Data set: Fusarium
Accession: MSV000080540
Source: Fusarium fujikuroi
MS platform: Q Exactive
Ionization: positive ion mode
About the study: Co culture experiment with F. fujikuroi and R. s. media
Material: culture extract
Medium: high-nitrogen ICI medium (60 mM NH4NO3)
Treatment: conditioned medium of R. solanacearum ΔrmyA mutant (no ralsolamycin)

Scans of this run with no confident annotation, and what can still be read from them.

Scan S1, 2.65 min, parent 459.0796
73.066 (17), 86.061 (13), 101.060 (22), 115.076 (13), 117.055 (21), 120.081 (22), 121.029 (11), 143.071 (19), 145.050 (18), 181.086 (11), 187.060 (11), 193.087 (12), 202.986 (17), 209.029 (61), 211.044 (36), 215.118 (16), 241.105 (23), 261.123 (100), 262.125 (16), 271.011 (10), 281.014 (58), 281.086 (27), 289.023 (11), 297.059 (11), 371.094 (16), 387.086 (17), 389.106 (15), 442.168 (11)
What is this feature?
Small ions: 120.081 C8H10N+, 117.055 C5H9O3+, 101.060 C5H9O2+, 86.061 C4H8NO+, 73.066 C4H9O+. Possible markers: 120.081 (phenylalanine immonium).

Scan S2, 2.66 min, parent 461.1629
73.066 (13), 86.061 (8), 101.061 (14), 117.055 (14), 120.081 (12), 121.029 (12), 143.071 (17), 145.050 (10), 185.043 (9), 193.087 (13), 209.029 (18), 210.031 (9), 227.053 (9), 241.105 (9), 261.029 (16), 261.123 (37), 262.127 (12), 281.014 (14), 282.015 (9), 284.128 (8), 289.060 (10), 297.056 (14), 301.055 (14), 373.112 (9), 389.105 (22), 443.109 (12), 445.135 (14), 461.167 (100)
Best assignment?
Small ions: 120.081 C8H10N+, 117.055 C5H9O3+, 101.061 C5H9O2+, 86.061 C4H8NO+, 73.066 C4H9O+. Possible markers: 120.081 (phenylalanine immonium).

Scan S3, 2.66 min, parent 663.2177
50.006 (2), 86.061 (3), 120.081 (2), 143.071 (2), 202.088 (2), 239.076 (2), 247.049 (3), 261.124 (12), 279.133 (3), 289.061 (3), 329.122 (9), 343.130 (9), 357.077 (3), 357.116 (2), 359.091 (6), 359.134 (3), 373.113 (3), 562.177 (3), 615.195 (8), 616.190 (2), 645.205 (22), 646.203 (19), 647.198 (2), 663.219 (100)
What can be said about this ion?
Small ions: 120.081 C8H10N+, 86.061 C4H8NO+.

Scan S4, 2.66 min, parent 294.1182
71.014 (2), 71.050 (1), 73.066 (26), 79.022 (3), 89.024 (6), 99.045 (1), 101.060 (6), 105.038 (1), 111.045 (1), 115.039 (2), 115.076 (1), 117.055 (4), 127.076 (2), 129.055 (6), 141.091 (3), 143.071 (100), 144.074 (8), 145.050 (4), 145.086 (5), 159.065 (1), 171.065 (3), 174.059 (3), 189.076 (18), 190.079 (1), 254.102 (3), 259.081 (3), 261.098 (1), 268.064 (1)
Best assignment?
C11H20NO8+; most likely C11H16O8 as [M+NH4]+. No structure assigned.
Fragment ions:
73.066 = C4H9O+
89.024 = C3H5O3+
101.060 = C5H9O2+
117.055 = C5H9O3+
129.055 = C6H9O3+
145.086 = C7H13O3+
189.076 = C8H13O5+

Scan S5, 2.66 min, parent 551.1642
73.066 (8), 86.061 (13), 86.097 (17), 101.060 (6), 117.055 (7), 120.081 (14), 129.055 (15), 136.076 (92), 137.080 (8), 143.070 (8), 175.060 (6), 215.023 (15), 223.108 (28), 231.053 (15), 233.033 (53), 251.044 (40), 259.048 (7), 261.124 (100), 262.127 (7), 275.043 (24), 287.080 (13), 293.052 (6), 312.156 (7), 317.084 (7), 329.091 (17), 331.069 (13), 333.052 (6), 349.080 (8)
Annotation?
Small ions: 129.055 C6H9O3+, 120.081 C8H10N+, 117.055 C5H9O3+, 101.060 C5H9O2+, 86.097 C5H12N+, 86.061 C4H8NO+, 73.066 C4H9O+. Possible markers: 86.097 (leucine or isoleucine immonium).

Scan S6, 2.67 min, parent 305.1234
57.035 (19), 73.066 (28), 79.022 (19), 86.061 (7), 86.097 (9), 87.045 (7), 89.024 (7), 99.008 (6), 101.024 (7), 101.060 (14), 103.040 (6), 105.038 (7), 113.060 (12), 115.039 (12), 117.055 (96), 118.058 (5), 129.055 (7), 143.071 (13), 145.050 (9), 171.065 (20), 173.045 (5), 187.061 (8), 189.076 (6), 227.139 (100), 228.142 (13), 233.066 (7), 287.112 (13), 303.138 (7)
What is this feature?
Small ions: 117.055 C5H9O3+, 115.039 C5H7O3+, 103.040 C4H7O3+, 101.060 C5H9O2+, 101.024 C4H5O3+, 99.008 C4H3O3+, 89.024 C3H5O3+, 87.045 C4H7O2+, 86.097 C5H12N+, 86.061 C4H8NO+, 73.066 C4H9O+, 57.035 C3H5O+.

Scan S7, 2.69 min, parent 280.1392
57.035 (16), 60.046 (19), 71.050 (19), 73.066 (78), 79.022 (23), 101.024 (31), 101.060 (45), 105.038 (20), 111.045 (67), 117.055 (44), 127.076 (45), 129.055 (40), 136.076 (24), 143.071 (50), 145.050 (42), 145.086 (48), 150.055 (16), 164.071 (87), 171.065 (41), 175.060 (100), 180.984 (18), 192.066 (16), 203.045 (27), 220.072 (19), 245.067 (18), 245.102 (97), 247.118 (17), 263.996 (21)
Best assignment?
Tentative composition C11H22NO7+. This scan alone may not settle the call.
Fragment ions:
57.035 = C3H5O+
71.050 = C4H7O+
73.066 = C4H9O+
101.024 = C4H5O3+
101.060 = C5H9O2+
111.045 = C6H7O2+
117.055 = C5H9O3+
127.076 = C7H11O2+
129.055 = C6H9O3+
145.050 = C6H9O4+
145.086 = C7H13O3+
150.055 = C8H8NO2+
164.071 = C9H10NO2+
171.065 = C8H11O4+
175.060 = C7H11O5+
192.066 = C10H10NO3+ (CH12O4 lost)
245.102 = C11H17O6+ (H2O + NH3 lost)

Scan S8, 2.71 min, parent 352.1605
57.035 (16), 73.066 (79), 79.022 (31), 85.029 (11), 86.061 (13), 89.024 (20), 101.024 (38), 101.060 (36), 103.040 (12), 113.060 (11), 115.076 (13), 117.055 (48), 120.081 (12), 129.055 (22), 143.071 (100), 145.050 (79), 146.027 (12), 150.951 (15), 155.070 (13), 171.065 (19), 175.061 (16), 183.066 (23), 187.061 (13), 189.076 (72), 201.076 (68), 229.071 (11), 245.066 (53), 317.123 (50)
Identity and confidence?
Small ions: 120.081 C8H10N+, 117.055 C5H9O3+, 103.040 C4H7O3+, 101.060 C5H9O2+, 101.024 C4H5O3+, 89.024 C3H5O3+, 86.061 C4H8NO+, 85.029 C4H5O2+, 73.066 C4H9O+, 57.035 C3H5O+.

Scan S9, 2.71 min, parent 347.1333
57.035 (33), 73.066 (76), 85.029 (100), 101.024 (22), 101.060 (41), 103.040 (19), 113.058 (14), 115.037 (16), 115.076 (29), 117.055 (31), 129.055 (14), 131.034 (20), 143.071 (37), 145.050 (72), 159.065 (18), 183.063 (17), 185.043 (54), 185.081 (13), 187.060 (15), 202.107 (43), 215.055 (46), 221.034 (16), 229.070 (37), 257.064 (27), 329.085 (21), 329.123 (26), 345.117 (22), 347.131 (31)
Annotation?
C15H23O9+; most likely C15H22O9 as [M+H]+. No structure assigned.
Fragment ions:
57.035 = C3H5O+
73.066 = C4H9O+
85.029 = C4H5O2+
101.024 = C4H5O3+
101.060 = C5H9O2+
103.040 = C4H7O3+
115.076 = C6H11O2+
117.055 = C5H9O3+
129.055 = C6H9O3+
131.034 = C5H7O4+
145.050 = C6H9O4+
159.065 = C7H11O4+
185.081 = C9H13O4+
187.060 = C8H11O5+
215.055 = C9H11O6+
329.123 = C15H21O8+ (H2O lost)
347.131 = precursor

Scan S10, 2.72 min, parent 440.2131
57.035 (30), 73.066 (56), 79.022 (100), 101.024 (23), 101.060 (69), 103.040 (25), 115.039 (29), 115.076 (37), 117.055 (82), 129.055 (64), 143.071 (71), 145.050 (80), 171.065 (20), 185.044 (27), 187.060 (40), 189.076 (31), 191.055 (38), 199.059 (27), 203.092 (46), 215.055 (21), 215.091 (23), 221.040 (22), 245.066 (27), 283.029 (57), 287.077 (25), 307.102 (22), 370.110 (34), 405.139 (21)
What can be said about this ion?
Small ions: 117.055 C5H9O3+, 115.039 C5H7O3+, 103.040 C4H7O3+, 101.060 C5H9O2+, 101.024 C4H5O3+, 73.066 C4H9O+, 57.035 C3H5O+.

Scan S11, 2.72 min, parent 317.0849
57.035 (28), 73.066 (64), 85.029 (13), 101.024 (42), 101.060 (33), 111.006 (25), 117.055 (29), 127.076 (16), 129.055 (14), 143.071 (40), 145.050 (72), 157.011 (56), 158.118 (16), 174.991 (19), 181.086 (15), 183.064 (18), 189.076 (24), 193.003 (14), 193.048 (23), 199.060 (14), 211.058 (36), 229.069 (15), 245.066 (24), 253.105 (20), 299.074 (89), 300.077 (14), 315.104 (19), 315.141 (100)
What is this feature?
Tentative composition C11H18NaO9+. This ion alone may not settle the call.
Fragment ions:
57.035 = C3H5O+
73.066 = C4H9O+
85.029 = C4H5O2+
101.024 = C4H5O3+
101.060 = C5H9O2+
111.006 = C3H4NaO3+
117.055 = C5H9O3+
127.076 = C7H11O2+
129.055 = C6H9O3+
145.050 = C6H9O4+
157.011 = C4H6NaO5+
181.086 = C10H13O3+
183.064 = C7H12NaO4+
189.076 = C8H13O5+
193.048 = C8H10NaO4+
199.060 = C9H11O5+
211.058 = C8H12NaO5+
229.069 = C8H14NaO6+ (C3H4O3 lost)
245.066 = C10H13O7+ (CH5NaO2 lost)
299.074 = C11H16NaO8+ (H2O lost)

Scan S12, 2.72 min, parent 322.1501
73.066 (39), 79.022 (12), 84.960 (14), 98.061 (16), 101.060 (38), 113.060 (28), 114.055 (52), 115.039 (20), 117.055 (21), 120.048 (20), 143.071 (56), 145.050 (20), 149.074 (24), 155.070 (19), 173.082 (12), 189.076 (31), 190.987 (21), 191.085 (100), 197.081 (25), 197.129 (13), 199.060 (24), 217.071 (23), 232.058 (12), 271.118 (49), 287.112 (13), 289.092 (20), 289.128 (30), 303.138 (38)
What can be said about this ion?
Small ions: 117.055 C5H9O3+, 115.039 C5H7O3+, 114.055 C5H8NO2+, 101.060 C5H9O2+, 98.061 C5H8NO+, 73.066 C4H9O+.

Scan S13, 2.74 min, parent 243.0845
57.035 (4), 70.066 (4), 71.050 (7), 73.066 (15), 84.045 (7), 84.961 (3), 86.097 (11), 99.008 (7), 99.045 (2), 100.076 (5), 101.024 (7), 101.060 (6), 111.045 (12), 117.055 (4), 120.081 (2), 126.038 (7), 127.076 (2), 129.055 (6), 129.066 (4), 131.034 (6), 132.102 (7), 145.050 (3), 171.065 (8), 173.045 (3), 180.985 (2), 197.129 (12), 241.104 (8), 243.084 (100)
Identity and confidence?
Small ions: 120.081 C8H10N+, 117.055 C5H9O3+, 101.060 C5H9O2+, 101.024 C4H5O3+, 100.076 C5H10NO+, 84.045 C4H6NO+, 73.066 C4H9O+, 71.050 C4H7O+, 70.066 C4H8N+, 57.035 C3H5O+. Possible markers: 84.045 (glutamate or glutamine fragment), 70.066 (proline immonium).

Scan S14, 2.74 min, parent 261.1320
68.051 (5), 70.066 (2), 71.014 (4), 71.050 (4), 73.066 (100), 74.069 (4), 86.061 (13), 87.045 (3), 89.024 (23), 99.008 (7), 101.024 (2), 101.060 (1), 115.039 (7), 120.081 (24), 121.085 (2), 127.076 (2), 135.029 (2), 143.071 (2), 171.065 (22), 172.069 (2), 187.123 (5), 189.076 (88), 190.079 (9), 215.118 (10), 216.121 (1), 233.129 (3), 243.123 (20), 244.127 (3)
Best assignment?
Precursor loses H2O to 243.123. Small ions: 120.081 C8H10N+, 115.039 C5H7O3+, 86.061 C4H8NO+, 73.066 C4H9O+. Possible markers: 120.081 (phenylalanine immonium).

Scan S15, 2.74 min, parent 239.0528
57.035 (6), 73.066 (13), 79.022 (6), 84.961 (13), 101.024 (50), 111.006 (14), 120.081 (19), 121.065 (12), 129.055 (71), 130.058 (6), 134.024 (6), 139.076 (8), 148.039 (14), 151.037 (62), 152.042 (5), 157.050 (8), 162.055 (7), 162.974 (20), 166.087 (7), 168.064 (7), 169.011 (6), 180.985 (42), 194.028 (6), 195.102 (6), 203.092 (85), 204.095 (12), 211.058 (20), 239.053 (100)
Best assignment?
Precursor loses CO to 211.058. Small ions: 101.024 C4H5O3+, 73.066 C4H9O+, 57.035 C3H5O+.

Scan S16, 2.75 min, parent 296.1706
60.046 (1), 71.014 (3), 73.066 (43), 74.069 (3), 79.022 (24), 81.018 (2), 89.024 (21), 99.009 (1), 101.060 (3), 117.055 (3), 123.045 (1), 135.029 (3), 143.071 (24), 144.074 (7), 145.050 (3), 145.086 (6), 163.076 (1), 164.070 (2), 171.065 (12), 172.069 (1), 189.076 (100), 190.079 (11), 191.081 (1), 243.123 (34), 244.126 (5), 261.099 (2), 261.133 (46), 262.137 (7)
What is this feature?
C12H26NO7+; most likely C12H22O7 as [M+NH4]+. No structure assigned.
Fragment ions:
73.066 = C4H9O+
89.024 = C3H5O3+
145.086 = C7H13O3+
243.123 = C12H19O5+ (2 H2O + NH3 lost)
261.133 = C12H21O6+ (H2O + NH3 lost)

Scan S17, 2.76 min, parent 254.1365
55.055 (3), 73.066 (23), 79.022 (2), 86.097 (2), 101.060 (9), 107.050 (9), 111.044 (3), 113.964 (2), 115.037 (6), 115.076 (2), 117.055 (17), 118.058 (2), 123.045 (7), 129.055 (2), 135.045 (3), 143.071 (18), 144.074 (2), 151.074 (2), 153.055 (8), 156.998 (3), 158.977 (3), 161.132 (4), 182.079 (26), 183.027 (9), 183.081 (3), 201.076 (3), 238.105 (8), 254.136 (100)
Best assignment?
Small ions: 117.055 C5H9O3+, 115.076 C6H11O2+, 101.060 C5H9O2+, 86.097 C5H12N+, 73.066 C4H9O+, 55.055 C4H7+.

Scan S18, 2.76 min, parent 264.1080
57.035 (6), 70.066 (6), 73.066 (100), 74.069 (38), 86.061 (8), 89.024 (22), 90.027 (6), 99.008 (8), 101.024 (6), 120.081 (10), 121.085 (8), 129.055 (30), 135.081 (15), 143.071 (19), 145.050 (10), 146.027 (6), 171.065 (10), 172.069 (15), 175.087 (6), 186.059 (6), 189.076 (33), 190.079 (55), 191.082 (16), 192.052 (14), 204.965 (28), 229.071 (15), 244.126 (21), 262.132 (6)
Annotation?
C10H18NO7+; most likely C10H14O7 as [M+NH4]+. No structure assigned. This scan alone may not settle the call.
Fragment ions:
57.035 = C3H5O+
73.066 = C4H9O+
89.024 = C3H5O3+
99.008 = C4H3O3+
101.024 = C4H5O3+
129.055 = C6H9O3+
135.081 = C9H11O+
145.050 = C6H9O4+
171.065 = C8H11O4+ (C2H7NO3 lost)
189.076 = C8H13O5+ (C2H5NO2 lost)
192.052 = C6H10NO6+ (C4H8O lost)
229.071 = C10H13O6+ (H2O + NH3 lost)

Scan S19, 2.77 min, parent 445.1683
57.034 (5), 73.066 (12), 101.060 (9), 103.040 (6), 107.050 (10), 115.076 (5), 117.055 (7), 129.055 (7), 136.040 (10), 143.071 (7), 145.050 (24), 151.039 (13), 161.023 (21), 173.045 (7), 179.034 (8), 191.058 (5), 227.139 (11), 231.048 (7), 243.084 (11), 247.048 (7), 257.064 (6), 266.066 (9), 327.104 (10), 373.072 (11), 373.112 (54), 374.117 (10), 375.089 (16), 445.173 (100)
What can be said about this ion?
Small ions: 129.055 C6H9O3+, 117.055 C5H9O3+, 103.040 C4H7O3+, 101.060 C5H9O2+, 73.066 C4H9O+, 57.034 C3H5O+.
